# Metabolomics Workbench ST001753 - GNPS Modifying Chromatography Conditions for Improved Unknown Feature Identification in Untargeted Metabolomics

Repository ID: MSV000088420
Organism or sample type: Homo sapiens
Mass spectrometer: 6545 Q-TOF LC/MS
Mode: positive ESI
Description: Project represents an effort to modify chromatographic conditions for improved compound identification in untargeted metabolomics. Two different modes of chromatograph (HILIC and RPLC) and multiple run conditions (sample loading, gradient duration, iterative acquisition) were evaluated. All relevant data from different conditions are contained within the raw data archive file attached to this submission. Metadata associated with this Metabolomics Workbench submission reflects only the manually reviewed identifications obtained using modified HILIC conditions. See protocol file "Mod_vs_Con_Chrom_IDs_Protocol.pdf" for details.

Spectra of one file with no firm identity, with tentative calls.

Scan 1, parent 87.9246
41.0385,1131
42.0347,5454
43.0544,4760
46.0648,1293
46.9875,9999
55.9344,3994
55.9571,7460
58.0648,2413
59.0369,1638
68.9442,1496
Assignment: Reads as inorganic or metal-containing ion. Estimated probability 0.80.

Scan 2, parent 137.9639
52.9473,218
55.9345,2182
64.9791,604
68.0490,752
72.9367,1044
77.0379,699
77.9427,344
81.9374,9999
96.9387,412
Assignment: Reads as inorganic or metal-containing ion. Estimated probability 0.80.

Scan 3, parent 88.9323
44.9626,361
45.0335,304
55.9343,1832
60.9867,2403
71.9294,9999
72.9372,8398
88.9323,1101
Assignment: Reads as inorganic or metal-containing ion. Estimated probability 0.80.

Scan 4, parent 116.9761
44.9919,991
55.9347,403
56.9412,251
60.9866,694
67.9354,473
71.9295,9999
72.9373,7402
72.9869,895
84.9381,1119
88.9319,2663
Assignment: Reads as inorganic or metal-containing ion. Estimated probability 0.80.

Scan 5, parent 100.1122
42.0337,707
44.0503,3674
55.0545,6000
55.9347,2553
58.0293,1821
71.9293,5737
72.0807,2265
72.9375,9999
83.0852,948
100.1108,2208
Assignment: Ion C6H14N+, likely [M+H]+ of C6H13N; structure open. Much of the strong signal is not assigned to this ion.

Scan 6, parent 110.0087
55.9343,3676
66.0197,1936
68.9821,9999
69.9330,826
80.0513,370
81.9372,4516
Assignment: Reads as inorganic or metal-containing ion. Estimated probability 0.80.

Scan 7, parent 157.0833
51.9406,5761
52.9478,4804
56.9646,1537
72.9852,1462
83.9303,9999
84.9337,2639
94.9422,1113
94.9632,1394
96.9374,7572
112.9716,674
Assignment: Reads as inorganic or metal-containing ion. Estimated probability 0.80.

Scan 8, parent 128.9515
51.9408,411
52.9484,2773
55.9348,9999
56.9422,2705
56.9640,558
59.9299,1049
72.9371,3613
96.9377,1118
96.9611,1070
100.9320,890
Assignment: Reads as inorganic or metal-containing ion. Estimated probability 0.80.

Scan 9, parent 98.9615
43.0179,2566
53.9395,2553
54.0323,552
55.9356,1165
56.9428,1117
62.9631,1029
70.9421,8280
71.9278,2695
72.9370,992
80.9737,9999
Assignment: Reads as inorganic or metal-containing ion. Estimated probability 0.80.

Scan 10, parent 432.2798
45.0340,5673 = C2H5O+
87.0450,816
89.0597,9999 = C4H9O2+
90.0644,402
131.0704,843 = C6H11O3+
133.0852,7787 = C6H13O3+
177.1107,1720 = C8H17O4+
221.1344,330
309.1903,410
415.2520,1368 = C18H39O10+ (NH3 lost)
Assignment: Likely Nonaethylene glycol, OCCOCCOCCOCCOCCOCCOCCOCCOCCO (C18H38O10, [M+NH4]+). Class: Organooxygen compounds. Estimated probability 0.85.
Structure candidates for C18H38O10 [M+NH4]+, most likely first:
Nonaethylene glycol, OCCOCCOCCOCCOCCOCCOCCOCCOCCO, p=0.85
other, p=0.15

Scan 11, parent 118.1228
44.0501,4753 = C2H6N+ (C4H10O lost)
45.0342,2031 = C2H5O+ (C4H11N lost)
46.0656,580 = C2H8N+ (C4H8O lost)
58.0654,6879 = C3H8N+ (C3H8O lost)
59.0733,9999
72.0811,3278 = C4H10N+ (C2H6O lost)
72.9378,1199
74.0965,1324 = C4H12N+ (C2H4O lost)
100.1121,3498 = C6H14N+ (H2O lost)
118.1225,1661 = C6H16NO+ precursor
Assignment: Likely N,N-Diethylethanolamine, CCN(CC)CCO (C6H15NO, [M+H]+). Class: Organonitrogen compounds. Estimated probability 0.80.
Structure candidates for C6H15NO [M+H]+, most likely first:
N,N-Diethylethanolamine, CCN(CC)CCO, p=0.80
other, p=0.20

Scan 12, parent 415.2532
45.0342,8969 = C2H5O+
87.0447,720 = C4H7O2+
89.0599,9999 = C4H9O2+
90.0634,424
133.0850,3628 = C6H13O3+
177.1118,1211 = C8H17O4+
Assignment: Likely Nonaethylene glycol, OCCOCCOCCOCCOCCOCCOCCOCCOCCO (C18H38O10, [M+H]+). Class: Organooxygen compounds. Estimated probability 0.72.
Structure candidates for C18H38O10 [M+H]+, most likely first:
Nonaethylene glycol, OCCOCCOCCOCCOCCOCCOCCOCCOCCO, p=0.72
other, p=0.28

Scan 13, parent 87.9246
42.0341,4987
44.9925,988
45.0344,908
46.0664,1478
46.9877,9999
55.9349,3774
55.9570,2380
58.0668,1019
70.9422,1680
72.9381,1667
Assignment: Reads as inorganic or metal-containing ion. Estimated probability 0.80.

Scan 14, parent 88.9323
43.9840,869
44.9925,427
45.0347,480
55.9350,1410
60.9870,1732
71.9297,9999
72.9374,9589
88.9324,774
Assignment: Reads as inorganic or metal-containing ion. Estimated probability 0.80.

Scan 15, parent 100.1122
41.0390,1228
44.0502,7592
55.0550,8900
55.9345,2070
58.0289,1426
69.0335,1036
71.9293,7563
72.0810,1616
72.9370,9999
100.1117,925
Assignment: Ion C6H14N+, likely [M+H]+ of C6H13N; structure open.

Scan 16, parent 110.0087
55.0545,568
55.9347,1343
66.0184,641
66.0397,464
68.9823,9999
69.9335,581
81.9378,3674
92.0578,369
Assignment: Reads as inorganic or metal-containing ion. Estimated probability 0.80.

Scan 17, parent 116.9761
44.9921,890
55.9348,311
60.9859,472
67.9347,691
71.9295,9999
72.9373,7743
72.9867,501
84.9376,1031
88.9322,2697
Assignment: Reads as inorganic or metal-containing ion. Estimated probability 0.80.

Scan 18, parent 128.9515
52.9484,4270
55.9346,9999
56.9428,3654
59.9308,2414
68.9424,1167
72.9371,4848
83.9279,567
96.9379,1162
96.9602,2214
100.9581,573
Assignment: Reads as inorganic or metal-containing ion. Estimated probability 0.80.

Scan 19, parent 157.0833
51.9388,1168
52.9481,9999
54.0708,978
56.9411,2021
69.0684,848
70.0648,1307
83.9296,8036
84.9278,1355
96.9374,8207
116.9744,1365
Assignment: Reads as inorganic or metal-containing ion. Estimated probability 0.80.

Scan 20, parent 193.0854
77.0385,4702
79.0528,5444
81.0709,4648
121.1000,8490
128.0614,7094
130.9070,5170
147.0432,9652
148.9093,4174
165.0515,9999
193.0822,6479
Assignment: Losses from the precursor: C2H6O to 147.0432. By mass alone: 77.0385 C6H5+. Formula: undetermined. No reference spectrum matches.

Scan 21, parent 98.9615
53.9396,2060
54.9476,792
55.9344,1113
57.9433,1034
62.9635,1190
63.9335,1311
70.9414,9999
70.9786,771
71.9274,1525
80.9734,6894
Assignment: Reads as inorganic or metal-containing ion. Estimated probability 0.80.

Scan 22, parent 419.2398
70.0664,1415
158.0897,481
175.1184,4555 = C6H15N4O2+
217.1337,1192 = C13H17N2O+
245.1252,284 = C9H17N4O4+
262.1537,248 = C14H20N3O2+
305.1596,538 = C15H21N4O3+
332.1723,366
402.2109,1137 = C20H28N5O4+ (NH3 lost)
419.2398,9999 = C20H31N6O4+ precursor
Assignment: [M+H]+ of C20H30N6O4; probably prolylphenylalanylarginine, NC(N)=NCCCC(NC(=O)C(Cc1ccccc1)NC(=O)C1CCCN1)C(=O)O or a near isomer. Class: Polypeptides. Estimated probability 0.75.
Structure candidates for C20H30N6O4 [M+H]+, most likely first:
prolylphenylalanylarginine, NC(N)=NCCCC(NC(=O)C(Cc1ccccc1)NC(=O)C1CCCN1)C(=O)O, p=0.75
other, p=0.25

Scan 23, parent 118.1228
44.0503,5766 = C2H6N+ (C4H10O lost)
45.0343,3235 = C2H5O+ (C4H11N lost)
46.0656,654 = C2H8N+ (C4H8O lost)
58.0654,8227 = C3H8N+ (C3H8O lost)
59.0733,9999
72.0811,5888 = C4H10N+ (C2H6O lost)
72.9370,1643
74.0972,1750 = C4H12N+ (C2H4O lost)
100.1119,4006 = C6H14N+ (H2O lost)
118.1230,1857 = C6H16NO+ precursor
Assignment: Likely N,N-Diethylethanolamine, CCN(CC)CCO (C6H15NO, [M+H]+). Class: Organonitrogen compounds. Estimated probability 0.80.
Structure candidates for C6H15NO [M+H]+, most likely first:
N,N-Diethylethanolamine, CCN(CC)CCO, p=0.80
other, p=0.20

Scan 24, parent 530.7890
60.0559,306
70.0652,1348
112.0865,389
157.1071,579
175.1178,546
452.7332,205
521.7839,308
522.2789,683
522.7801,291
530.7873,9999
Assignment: By mass alone: 70.0652 C4H8N+. Possible markers: 70.0652 (proline immonium). Formula: undetermined. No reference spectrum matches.

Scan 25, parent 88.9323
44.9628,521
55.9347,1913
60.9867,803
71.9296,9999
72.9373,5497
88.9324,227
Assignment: Reads as inorganic or metal-containing ion. Estimated probability 0.80.

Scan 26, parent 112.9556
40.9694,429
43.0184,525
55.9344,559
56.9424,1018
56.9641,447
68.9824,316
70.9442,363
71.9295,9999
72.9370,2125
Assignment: Reads as inorganic or metal-containing ion. Estimated probability 0.80.

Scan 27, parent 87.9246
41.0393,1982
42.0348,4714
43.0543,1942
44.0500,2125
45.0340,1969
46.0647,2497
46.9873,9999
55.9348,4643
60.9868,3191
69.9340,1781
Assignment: Formula: undetermined. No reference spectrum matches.

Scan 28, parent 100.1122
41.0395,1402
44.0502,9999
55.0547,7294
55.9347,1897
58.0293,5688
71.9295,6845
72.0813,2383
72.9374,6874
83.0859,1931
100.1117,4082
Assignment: Ion C6H14N+, likely [M+H]+ of C6H13N; structure open.

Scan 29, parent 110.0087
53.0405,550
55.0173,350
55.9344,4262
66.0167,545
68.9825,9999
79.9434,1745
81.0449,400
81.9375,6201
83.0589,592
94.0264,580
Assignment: Reads as inorganic or metal-containing ion. Estimated probability 0.80.

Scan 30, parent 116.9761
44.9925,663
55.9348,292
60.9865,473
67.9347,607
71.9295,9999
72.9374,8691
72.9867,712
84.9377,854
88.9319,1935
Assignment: Reads as inorganic or metal-containing ion. Estimated probability 0.80.
